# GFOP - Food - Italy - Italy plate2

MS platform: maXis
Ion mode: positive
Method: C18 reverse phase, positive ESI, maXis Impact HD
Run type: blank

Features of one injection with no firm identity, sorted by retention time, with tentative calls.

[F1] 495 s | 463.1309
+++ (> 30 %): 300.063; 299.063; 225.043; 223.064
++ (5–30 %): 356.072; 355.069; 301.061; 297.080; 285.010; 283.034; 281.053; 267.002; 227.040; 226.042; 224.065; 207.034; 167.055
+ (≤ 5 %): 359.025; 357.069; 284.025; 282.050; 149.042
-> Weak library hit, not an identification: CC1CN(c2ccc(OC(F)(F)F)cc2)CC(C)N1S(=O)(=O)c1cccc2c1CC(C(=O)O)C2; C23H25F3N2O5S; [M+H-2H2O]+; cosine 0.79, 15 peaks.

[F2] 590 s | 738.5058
+++ (> 30 %): 601.521
++ (5–30 %): 738.503 [C39H74NNaO8P+ precursor]; 695.458 [C37H69NaO8P+ (loss of C2H5N)]; 602.520; 599.505; 597.487; 575.507 [C37H67O4+]; 308.290; 306.282; 164.008 [C2H8NNaO4P+]; 120.965
+ (≤ 5 %): 696.473; 600.511; 598.490; 576.507; 339.289; 265.252; 263.236; 245.227; 123.115; 121.102; 95.088
-> C39H74NNaO8P+; most likely C39H74NO8P as [M+Na]+. No structure assigned. Likely class: Glycerophospholipids.

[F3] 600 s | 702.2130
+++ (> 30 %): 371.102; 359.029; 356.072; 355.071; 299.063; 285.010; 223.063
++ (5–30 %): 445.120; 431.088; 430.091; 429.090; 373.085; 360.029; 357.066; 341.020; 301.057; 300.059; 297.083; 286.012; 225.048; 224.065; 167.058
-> Likely siloxane background ion.

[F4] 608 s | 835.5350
+++ (> 30 %): 576.507; 575.504 [C37H67O4+]
++ (5–30 %): 778.538; 577.509
+ (≤ 5 %): 595.467; 578.522; 573.488; 337.273; 264.242; 263.236; 239.235
-> Tentatively the lipid PI 34:2 (C43H79O13P, [M+H]+).

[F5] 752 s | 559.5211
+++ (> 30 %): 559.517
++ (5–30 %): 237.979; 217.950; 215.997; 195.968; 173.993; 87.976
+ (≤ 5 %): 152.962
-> Ion formula probably C34H68N2NaO2+. Another ion of the same compound would help confirm this.
